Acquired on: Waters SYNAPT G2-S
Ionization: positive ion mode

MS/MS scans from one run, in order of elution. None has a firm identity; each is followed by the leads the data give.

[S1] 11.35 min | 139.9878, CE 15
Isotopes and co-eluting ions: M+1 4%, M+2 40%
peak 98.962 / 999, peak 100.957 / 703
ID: Reads as inorganic or metal-containing ion. This scan alone may not settle the call. Confidence 0.78.

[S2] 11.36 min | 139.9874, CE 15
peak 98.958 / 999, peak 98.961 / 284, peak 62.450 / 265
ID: Reads as inorganic or metal-containing ion. This scan alone may not settle the call. Confidence 0.78.

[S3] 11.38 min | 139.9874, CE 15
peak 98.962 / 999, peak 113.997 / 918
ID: Likely magnesium adduct ion: MgC3H4N2OS+. Confidence 0.58.

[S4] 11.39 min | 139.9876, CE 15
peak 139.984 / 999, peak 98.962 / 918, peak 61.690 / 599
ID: Reads as inorganic or metal-containing ion. This scan alone may not settle the call. Confidence 0.78.

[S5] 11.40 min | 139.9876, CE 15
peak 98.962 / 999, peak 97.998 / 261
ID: Reads as inorganic or metal-containing ion. This scan alone may not settle the call. Confidence 0.78.

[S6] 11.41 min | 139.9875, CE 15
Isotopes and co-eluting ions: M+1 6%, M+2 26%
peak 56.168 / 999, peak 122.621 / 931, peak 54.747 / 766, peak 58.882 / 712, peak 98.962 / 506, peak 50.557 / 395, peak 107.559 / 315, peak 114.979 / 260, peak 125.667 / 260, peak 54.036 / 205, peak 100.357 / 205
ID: Reads as inorganic or metal-containing ion. This scan alone may not settle the call. Confidence 0.78.

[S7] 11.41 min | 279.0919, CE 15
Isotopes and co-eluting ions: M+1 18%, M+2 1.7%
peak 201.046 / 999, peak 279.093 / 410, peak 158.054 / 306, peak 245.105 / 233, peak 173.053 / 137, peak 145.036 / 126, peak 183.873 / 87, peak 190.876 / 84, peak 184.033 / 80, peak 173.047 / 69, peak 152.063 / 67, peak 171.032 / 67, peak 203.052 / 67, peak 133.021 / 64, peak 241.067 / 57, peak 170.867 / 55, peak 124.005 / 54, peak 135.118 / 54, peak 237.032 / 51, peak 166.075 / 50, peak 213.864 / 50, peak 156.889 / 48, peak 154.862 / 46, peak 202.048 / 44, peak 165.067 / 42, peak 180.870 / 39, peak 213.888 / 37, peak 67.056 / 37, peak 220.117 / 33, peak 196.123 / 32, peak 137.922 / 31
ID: Tentatively Triphenylphosphine oxide, O=P(c1ccccc1)(c1ccccc1)c1ccccc1 (C18H15OP, [M+H]+). Likely class: Benzene and substituted derivatives. Confidence 0.62.
Peaks:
- 201.046 = C12H10OP+ (C6H6 lost)
- 279.093 = C18H16OP+ precursor
Structure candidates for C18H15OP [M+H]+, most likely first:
- Triphenylphosphine oxide, O=P(c1ccccc1)(c1ccccc1)c1ccccc1 62%
- something else 38%

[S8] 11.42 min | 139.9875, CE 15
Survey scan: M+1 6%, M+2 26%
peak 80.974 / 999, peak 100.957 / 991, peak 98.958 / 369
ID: Reads as inorganic or metal-containing ion. This scan alone may not settle the call. Confidence 0.78.

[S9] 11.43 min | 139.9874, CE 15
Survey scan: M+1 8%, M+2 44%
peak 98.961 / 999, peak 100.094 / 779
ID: Reads as inorganic or metal-containing ion. This scan alone may not settle the call. Confidence 0.78.

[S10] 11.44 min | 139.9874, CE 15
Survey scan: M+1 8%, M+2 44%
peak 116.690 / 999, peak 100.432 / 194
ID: Reads as inorganic or metal-containing ion. This scan alone may not settle the call. Confidence 0.75.

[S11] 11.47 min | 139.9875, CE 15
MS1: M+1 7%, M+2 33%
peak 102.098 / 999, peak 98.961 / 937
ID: Reads as inorganic or metal-containing ion. This scan alone may not settle the call. Confidence 0.78.

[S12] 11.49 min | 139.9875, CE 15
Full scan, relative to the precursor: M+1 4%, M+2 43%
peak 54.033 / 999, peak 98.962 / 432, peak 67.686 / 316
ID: Reads as inorganic or metal-containing ion. This scan alone may not settle the call. Confidence 0.76.

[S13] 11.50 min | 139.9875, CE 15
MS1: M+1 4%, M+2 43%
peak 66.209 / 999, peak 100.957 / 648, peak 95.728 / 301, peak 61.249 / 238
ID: Reads as inorganic or metal-containing ion. This scan alone may not settle the call. Confidence 0.78.

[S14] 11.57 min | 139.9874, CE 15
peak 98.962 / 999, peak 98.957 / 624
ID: Reads as inorganic or metal-containing ion. This scan alone may not settle the call. Confidence 0.78.

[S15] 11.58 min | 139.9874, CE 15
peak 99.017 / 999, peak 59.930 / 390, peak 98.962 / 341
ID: Reads as inorganic or metal-containing ion. This scan alone may not settle the call. Confidence 0.77.
